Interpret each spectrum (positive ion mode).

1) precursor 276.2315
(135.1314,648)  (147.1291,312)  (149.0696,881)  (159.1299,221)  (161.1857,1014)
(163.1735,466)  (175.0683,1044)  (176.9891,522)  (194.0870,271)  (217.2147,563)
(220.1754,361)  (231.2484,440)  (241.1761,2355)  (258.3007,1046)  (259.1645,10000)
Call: Ion formula C18H30NO+; adduct and structure open. A better scan would help confirm this. Some main peaks are unassigned, so the spectrum may be mixed. Eluted at 8.5 min.

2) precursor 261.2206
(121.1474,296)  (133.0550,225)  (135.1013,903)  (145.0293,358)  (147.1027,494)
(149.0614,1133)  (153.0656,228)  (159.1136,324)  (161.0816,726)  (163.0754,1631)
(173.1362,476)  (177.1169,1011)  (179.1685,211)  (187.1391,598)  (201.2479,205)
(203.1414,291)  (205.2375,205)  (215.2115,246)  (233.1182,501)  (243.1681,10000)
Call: Ion formula C18H29O+; adduct and structure open. A better scan would help confirm this. Some main peaks are unassigned, so the spectrum may be mixed. Eluted at 8.6 min.

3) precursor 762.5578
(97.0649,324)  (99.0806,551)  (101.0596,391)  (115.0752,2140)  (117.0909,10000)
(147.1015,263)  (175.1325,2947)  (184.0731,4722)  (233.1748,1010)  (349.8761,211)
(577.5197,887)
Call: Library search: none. No formula scored well. Low-mass fragments fit 117.0909 C6H13O2+, 115.0752 C6H11O2+, 99.0806 C6H11O+. Eluted at 8.9 min.

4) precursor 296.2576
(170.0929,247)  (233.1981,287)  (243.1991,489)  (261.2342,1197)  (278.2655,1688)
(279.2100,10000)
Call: Ion formula C18H34NO2+; adduct and structure open. Another ion of the same compound would help confirm this. Some main peaks are unassigned, so the spectrum may be mixed. Eluted at 9.0 min.

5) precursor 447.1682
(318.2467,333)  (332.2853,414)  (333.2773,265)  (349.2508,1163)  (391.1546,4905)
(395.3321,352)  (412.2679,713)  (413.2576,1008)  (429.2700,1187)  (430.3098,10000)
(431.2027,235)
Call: Best ion formula, uncertain: C21H27N4O5S+. Some main peaks are unassigned, so the spectrum may be mixed. Eluted at 9.0 min.

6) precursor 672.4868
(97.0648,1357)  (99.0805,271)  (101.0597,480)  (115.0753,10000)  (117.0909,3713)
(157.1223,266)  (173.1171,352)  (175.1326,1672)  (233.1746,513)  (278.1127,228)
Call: Ion C33H70NO12+, likely [M+NH4]+ of C33H66O12; structure open. (p = 0.85). Eluted at 9.1 min.
Candidates for C33H66O12 [M+NH4]+, with the chance of each: CC(O)COC(C)COC(C)COC(C)COC(C)COC(C)COC(C)COC(C)COC(C)COC(C)COCC1CO1 (in silico): 0.13; none of these: 0.87
Annotated peaks: 97.0648 = C6H9O+; 101.0597 = C5H9O2+; 115.0753 = C6H11O2+; 117.0909 = C6H13O2+; 175.1326 = C9H19O3+; 233.1746 = C12H25O4+

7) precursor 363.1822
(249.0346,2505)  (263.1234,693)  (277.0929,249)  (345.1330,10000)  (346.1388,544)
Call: Ion formula C20H28ClN2O2+; adduct and structure open. A better scan would help confirm this. Some main peaks are unassigned, so the spectrum may be mixed. Eluted at 9.1 min.

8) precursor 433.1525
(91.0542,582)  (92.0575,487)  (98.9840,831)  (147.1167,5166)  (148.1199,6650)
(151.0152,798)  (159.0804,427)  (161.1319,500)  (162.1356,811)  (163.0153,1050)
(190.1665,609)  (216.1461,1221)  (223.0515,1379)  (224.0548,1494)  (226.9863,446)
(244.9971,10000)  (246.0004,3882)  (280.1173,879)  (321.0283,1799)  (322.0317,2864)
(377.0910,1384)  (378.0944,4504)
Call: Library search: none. No formula scored well. Mass differences fit C4H8 to 377.0910. Low-mass fragments fit 161.1319 C12H17+, 147.1167 C11H15+, 91.0542 C7H7+. Eluted at 9.1 min.

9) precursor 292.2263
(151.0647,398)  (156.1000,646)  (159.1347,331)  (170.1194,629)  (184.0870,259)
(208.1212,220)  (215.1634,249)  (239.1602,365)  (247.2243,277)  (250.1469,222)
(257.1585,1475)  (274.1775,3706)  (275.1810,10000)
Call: Ion formula C18H30NO2+; adduct and structure open. A better scan would help confirm this. Some main peaks are unassigned, so the spectrum may be mixed. Eluted at 9.2 min.

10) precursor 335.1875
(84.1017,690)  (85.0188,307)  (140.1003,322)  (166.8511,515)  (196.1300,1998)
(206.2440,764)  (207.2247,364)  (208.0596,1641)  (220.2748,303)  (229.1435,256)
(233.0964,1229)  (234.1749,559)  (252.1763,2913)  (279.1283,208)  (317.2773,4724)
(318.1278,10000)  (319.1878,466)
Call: Ion formula C19H28ClN2O+; adduct and structure open. A better scan would help confirm this. Some main peaks are unassigned, so the spectrum may be mixed. Eluted at 9.4 min.

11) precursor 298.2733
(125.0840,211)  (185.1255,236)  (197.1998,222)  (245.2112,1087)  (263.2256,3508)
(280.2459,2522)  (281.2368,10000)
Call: Best ion formula, uncertain: C18H36NO2+. Eluted at 9.5 min.

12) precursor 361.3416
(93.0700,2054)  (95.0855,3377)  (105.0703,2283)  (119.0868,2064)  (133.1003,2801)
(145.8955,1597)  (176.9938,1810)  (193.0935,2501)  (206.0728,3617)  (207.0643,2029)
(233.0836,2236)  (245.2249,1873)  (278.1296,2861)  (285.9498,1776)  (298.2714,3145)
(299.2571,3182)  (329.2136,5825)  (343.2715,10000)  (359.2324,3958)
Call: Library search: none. No formula scored well. Low-mass fragments fit 105.0703 C8H9+, 95.0855 C7H11+, 93.0700 C7H9+. Eluted at 9.5 min.

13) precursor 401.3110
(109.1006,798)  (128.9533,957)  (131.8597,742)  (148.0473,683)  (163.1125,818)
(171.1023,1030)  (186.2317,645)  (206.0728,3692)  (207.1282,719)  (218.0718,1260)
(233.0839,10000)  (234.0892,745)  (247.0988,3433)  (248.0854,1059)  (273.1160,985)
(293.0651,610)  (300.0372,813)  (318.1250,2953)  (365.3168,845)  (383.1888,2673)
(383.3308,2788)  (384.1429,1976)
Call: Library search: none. No formula scored well. Low-mass fragments fit 171.1023 C9H15O3+, 163.1125 C11H15O+, 109.1006 C8H13+. Eluted at 9.6 min.

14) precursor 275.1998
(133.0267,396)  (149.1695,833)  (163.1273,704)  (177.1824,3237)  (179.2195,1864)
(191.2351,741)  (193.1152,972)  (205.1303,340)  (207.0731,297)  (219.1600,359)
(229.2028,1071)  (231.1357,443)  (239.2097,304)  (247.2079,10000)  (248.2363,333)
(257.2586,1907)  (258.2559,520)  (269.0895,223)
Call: Ion formula C18H27O2+; adduct and structure open. A better scan would help confirm this. Eluted at 9.7 min.

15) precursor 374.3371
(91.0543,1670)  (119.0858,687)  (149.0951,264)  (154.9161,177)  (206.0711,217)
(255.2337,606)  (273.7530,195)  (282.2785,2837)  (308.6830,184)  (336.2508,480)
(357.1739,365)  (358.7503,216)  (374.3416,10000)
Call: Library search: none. No formula scored well. Low-mass fragments fit 119.0858 C9H11+, 91.0543 C7H7+. Eluted at 9.8 min.

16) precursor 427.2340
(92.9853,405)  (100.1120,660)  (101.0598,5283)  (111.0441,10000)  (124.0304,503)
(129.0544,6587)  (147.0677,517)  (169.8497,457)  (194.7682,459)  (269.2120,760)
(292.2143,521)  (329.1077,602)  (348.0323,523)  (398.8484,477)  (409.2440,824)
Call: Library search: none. No formula scored well. Low-mass fragments fit 129.0544 C6H9O3+, 111.0441 C6H7O2+, 101.0598 C5H9O2+, 100.1120 C6H14N+. Eluted at 9.8 min.

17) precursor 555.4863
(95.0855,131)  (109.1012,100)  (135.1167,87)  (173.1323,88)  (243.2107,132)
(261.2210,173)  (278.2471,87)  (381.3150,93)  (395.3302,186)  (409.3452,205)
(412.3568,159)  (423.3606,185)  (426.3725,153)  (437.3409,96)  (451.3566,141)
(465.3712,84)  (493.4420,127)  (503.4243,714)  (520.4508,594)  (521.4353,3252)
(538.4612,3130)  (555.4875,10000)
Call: Best ion formula, uncertain: C36H63N2O2+. A better scan would help confirm this. Eluted at 10.0 min.

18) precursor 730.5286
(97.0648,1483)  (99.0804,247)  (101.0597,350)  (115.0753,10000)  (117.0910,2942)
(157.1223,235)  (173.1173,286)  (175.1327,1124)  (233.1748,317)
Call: Ion C36H76NO13+, likely [M+NH4]+ of C36H72O13; structure open. (p = 0.77). Eluted at 10.0 min.
Candidates for C36H72O13 [M+NH4]+, with the chance of each: CC(O)COC(C)COC(C)COC(C)COC(C)COC(C)COC(C)COC(C)COC(C)COC(C)COC(C)COCC1CO1 (in silico): 0.11; none of these: 0.89
Annotated peaks: 97.0648 = C6H9O+; 115.0753 = C6H11O2+; 117.0910 = C6H13O2+; 175.1327 = C9H19O3+

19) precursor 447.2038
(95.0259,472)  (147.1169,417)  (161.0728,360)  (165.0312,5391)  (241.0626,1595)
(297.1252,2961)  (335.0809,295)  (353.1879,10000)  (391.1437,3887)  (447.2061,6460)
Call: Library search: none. Candidate ion formulas, none certain: C21H37O6P2+, score 0.31. Mass differences fit C4H8 to 391.1437. Eluted at 10.2 min.

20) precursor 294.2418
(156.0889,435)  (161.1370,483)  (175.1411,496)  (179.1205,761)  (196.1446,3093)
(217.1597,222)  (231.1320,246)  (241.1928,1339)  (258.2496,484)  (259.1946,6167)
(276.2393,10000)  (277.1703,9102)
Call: Ion formula C18H32NO2+; adduct and structure open. A better scan would help confirm this. Some main peaks are unassigned, so the spectrum may be mixed. Eluted at 10.2 min.

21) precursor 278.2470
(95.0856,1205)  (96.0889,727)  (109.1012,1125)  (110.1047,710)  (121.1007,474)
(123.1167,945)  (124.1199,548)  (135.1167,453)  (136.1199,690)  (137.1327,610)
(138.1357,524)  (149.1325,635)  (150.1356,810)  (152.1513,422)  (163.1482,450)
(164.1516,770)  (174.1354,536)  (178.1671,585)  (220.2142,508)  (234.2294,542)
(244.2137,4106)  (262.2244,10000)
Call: Ion formula C18H32NO+; adduct and structure open. A better scan would help confirm this. Some main peaks are unassigned, so the spectrum may be mixed. Eluted at 10.2 min.

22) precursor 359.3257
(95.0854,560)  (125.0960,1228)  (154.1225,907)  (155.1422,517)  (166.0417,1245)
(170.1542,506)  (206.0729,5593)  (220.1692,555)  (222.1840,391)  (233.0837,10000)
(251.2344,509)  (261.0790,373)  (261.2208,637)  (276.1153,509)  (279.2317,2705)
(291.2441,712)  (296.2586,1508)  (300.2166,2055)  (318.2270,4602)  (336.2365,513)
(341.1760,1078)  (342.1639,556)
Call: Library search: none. No formula scored well. Low-mass fragments fit 170.1542 C10H20NO+, 154.1225 C9H16NO+, 125.0960 C8H13O+, 95.0854 C7H11+. Eluted at 10.4 min.

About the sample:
Organism or sample type: Mus musculus
Instrument: LTQ Orbitrap Velos
Time: 6 days
Treatment: West Nile virus E218A mutant
Method: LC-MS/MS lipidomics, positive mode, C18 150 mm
Material: brain cortex
Strain: C57BL/6J
Extract: MPLEx chloroform/methanol, lipid phase
Project: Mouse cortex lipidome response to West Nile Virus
